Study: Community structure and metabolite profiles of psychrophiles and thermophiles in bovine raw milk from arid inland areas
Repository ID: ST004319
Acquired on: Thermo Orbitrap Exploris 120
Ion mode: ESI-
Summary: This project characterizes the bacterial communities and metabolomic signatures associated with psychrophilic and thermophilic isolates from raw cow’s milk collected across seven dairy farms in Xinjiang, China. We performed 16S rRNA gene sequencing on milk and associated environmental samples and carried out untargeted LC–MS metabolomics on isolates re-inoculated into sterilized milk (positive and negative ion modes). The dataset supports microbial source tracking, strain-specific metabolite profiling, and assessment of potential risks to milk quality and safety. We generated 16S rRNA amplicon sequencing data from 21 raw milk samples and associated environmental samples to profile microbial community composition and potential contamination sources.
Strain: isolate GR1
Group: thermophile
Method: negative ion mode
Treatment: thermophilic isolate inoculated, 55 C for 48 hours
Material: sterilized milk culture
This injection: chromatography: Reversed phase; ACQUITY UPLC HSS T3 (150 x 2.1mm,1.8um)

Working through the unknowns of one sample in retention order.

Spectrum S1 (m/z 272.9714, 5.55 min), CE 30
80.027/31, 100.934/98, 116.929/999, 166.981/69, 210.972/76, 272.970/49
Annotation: Likely inorganic or metal-containing ion. (p = 0.80)

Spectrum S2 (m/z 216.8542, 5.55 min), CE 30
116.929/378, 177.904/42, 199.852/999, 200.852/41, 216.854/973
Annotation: Likely inorganic or metal-containing ion. (p = 0.80)

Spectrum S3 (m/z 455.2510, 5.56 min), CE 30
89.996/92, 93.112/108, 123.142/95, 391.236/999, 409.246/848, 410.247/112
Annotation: Neutral losses: CH2O2 to 409.246, CH2O2 + H2O to 391.236. Ranked ion formulas (unconfirmed): C20H39O11- (score 0.84, explains 70%). Under C20H39O11-: fragment formulas: 409.246 C19H37O9-, 391.236 C19H35O8-. The spectrum may be mixed.

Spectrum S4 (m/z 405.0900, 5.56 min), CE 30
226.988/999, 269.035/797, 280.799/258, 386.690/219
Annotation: Likely inorganic or metal-containing ion. (p = 0.65)

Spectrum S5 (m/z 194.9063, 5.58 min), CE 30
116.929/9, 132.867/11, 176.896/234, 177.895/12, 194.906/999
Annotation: Likely inorganic or metal-containing ion. (p = 0.80)

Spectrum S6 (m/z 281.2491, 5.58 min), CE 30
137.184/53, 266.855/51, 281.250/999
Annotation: Ion formula C18H33O2-; adduct and structure open. A better scan would help confirm this.

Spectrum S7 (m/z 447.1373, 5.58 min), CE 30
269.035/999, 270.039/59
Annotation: Ranked ion formulas (unconfirmed): C23H22F3N2O2S- (score 0.65, explains 75%).

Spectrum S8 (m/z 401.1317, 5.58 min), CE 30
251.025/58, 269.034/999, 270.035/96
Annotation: Ranked ion formulas (unconfirmed): C17H26N2O5PS- (score 0.71, explains 87%). If right, neutral C17H27N2O5PS, [M-H]-.
